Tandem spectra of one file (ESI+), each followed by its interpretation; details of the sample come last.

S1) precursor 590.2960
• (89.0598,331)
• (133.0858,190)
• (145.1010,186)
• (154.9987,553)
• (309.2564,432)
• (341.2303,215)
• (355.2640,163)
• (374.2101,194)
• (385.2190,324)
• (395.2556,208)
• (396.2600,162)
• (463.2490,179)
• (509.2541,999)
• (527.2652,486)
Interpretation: Low-mass fragments fit 145.1010 C11H13+, 133.0858 C6H13O3+, 89.0598 C4H9O2+. RT 4.8 min.

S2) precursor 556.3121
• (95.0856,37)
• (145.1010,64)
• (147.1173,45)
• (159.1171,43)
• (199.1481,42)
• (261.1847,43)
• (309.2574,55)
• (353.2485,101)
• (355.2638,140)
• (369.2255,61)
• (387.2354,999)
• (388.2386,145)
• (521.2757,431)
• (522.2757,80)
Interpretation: Losses from the precursor: H2O + NH3 to 521.2757. Low-mass fragments fit 145.1010 C11H13+. RT 4.7 min.

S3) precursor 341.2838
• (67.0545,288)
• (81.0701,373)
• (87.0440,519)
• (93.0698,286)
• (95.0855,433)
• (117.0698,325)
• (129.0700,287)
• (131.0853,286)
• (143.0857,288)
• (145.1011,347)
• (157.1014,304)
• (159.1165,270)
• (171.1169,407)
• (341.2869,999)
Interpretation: Low-mass fragments fit 171.1169 C13H15+, 159.1165 C12H15+, 157.1014 C12H13+, 145.1011 C11H13+, 143.0857 C11H11+, 131.0853 C10H11+, 129.0700 C10H9+, 117.0698 C9H9+, 95.0855 C7H11+, 93.0698 C7H9+, 87.0440 C4H7O2+, 81.0701 C6H9+, 67.0545 C5H7+. RT 4.8 min.

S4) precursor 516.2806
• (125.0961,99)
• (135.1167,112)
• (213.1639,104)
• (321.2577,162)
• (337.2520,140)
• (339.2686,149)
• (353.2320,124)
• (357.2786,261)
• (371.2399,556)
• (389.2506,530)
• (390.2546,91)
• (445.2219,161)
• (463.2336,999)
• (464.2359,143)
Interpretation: Likely formula C25H38O10 ([M+NH4]+, ion C25H42NO10+). A better scan would help confirm this. RT 4.7 min.
Peaks: 463.2336 C25H35O8+ | 445.2219 C25H33O7+ | 357.2786 C24H37O2+ | 353.2320 C20H33O5+ | 339.2686 C24H35O+ | 337.2520 C24H33O+ | 321.2577 C24H33+ | 213.1639 C16H21+ | 135.1167 C10H15+ | 125.0961 C8H13O+

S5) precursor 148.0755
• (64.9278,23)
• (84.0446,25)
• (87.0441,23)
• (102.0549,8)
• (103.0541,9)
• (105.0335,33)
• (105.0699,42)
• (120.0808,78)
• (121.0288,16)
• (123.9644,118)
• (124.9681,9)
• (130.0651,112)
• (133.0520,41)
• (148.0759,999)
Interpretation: Composition C9H10NO+; not identified further. RT 4.8 min.
Peaks: 148.0759 precursor | 133.0520 C8H7NO+• | 130.0651 C9H8N+ | 120.0808 C8H10N+ | 105.0699 C8H9+ | 105.0335 C7H5O+ | 103.0541 C8H7+ | 84.0446 C4H6NO+

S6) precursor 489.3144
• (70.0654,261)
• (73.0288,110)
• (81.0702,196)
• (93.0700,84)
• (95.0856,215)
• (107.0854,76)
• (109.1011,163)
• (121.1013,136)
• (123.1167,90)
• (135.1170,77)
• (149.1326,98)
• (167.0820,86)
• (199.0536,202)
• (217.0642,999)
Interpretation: Low-mass fragments fit 149.1326 C11H17+, 135.1170 C10H15+, 123.1167 C9H15+, 121.1013 C9H13+, 109.1011 C8H13+, 107.0854 C8H11+, 95.0856 C7H11+, 93.0700 C7H9+, 81.0702 C6H9+, 73.0288 C3H5O2+, 70.0654 C4H8N+. Ranked ion formulas (unconfirmed): C28H45N2O3S+, score 0.29. RT 4.9 min.

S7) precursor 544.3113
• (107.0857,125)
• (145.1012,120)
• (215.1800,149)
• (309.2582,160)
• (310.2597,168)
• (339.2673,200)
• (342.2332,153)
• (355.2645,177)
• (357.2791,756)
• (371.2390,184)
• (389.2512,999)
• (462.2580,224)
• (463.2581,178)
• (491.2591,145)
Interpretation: Best ion formula, uncertain: C27H46NO10+. RT 5.0 min.
Ranked candidates for C27H42O10 [M+NH4]+: CC12CC(=O)C3C(CCC4CC(OC5OC(C(=O)O)C(O)C(O)C5O)CCC43C)C1CCC2C(O)CO, p=0.07 | CC12CCC(O)CC1CCC1C2CCC2(C)C1CCC2(O)C(=O)COC1OC(C(=O)O)C(O)C(O)C1O, p=0.03 | other, p=0.90
Peaks: 463.2581 C25H37NO7+• | 357.2791 C24H37O2+ | 355.2645 C24H35O2+ | 339.2673 C24H35O+ | 215.1800 C16H23+ | 145.1012 C11H13+ | 107.0857 C8H11+

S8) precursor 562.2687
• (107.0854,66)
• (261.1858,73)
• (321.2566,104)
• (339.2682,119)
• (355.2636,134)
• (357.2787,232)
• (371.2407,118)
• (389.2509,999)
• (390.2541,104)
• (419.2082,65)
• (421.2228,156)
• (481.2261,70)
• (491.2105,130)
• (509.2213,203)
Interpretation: Low-mass fragments fit 107.0854 C8H11+. RT 5.0 min.

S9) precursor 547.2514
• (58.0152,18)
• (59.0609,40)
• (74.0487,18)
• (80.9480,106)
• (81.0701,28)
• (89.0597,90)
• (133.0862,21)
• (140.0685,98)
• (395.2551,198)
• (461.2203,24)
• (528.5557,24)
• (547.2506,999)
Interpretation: Best ion formula, uncertain: C25H35N6O8+. This spectrum alone may not be enough to confirm it. RT 4.7 min.
Ranked candidates for C25H34N6O8 [M+H]+: CCC(C)C(NC(=O)C(CC(=O)O)NC(=O)C(Cc1ccc(O)cc1)NC(=O)C(N)Cc1cnc[nH]1)C(=O)O (in silico), p=0.06 | CC(C)CC(NC(=O)C(CC(=O)O)NC(=O)C(Cc1ccc(O)cc1)NC(=O)C(N)Cc1cnc[nH]1)C(=O)O (in silico), p=0.05 | other, p=0.89
Peaks: 547.2506 precursor | 140.0685 C5H8N4O+• | 133.0862 C6H13O3+ | 89.0597 C4H9O2+ | 81.0701 C6H9+ | 59.0609 C2H7N2+

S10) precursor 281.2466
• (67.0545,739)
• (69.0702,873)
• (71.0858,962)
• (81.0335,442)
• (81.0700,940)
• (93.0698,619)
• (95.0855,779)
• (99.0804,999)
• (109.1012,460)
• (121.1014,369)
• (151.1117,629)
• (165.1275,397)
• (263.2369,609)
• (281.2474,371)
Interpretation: Composition C18H33O2+; not identified further. RT 4.7 min.
Peaks: 281.2474 precursor | 263.2369 C18H31O+ | 165.1275 C11H17O+ | 151.1117 C10H15O+ | 121.1014 C9H13+ | 109.1012 C8H13+ | 99.0804 C6H11O+ | 95.0855 C7H11+ | 93.0698 C7H9+ | 81.0700 C6H9+ | 81.0335 C5H5O+ | 71.0858 C5H11+ | 69.0702 C5H9+ | 67.0545 C5H7+

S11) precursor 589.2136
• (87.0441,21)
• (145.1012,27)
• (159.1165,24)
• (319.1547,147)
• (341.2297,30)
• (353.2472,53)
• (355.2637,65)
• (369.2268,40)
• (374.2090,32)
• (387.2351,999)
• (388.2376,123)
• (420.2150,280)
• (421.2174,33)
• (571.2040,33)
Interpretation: Ranked ion formulas (unconfirmed): C28H37N4O6S2+, score 0.09. RT 5.1 min.

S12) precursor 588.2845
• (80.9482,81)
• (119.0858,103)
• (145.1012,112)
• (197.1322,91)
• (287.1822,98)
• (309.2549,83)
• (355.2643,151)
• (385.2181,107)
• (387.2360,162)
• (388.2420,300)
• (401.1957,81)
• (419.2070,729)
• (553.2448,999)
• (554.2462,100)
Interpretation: Low-mass fragments fit 145.1012 C11H13+, 119.0858 C9H11+. RT 5.0 min.

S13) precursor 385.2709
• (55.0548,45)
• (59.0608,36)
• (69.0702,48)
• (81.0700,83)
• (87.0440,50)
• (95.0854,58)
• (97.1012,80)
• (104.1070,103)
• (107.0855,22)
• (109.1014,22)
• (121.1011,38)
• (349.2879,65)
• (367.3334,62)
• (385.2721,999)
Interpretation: Low-mass fragments fit 121.1011 C9H13+, 109.1014 C8H13+, 107.0855 C8H11+, 104.1070 C5H14NO+, 97.1012 C7H13+, 95.0854 C7H11+, 87.0440 C4H7O2+, 81.0700 C6H9+, 69.0702 C5H9+, 59.0608 C2H7N2+, 55.0548 C4H7+. RT 4.8 min.

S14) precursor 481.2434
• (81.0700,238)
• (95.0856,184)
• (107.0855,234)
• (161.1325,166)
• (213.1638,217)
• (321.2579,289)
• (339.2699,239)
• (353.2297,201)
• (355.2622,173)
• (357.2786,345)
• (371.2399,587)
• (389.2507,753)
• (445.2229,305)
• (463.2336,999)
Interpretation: Losses from the precursor: H2O to 463.2336, 2 H2O to 445.2229. Low-mass fragments fit 161.1325 C12H17+, 107.0855 C8H11+, 95.0856 C7H11+, 81.0700 C6H9+. Ranked ion formulas (unconfirmed): C26H41O4S2+, score 0.38. RT 4.7 min.

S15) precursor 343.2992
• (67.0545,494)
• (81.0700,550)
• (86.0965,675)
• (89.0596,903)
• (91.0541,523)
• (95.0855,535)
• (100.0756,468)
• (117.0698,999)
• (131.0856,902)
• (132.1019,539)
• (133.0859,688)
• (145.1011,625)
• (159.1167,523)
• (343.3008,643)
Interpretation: Low-mass fragments fit 159.1167 C12H15+, 145.1011 C11H13+, 133.0859 C6H13O3+, 132.1019 C6H14NO2+, 131.0856 C10H11+, 117.0698 C9H9+, 100.0756 C5H10NO+, 95.0855 C7H11+, 91.0541 C7H7+, 89.0596 C4H9O2+, 86.0965 C5H12N+, 81.0700 C6H9+, 67.0545 C5H7+. RT 5.1 min.

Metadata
Source given for the study: environmental samples
MS platform: Q Exactive
Preparation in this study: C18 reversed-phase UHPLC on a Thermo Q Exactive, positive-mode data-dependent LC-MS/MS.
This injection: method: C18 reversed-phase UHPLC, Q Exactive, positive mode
Dataset: EMP 500 Metabolomics
MassIVE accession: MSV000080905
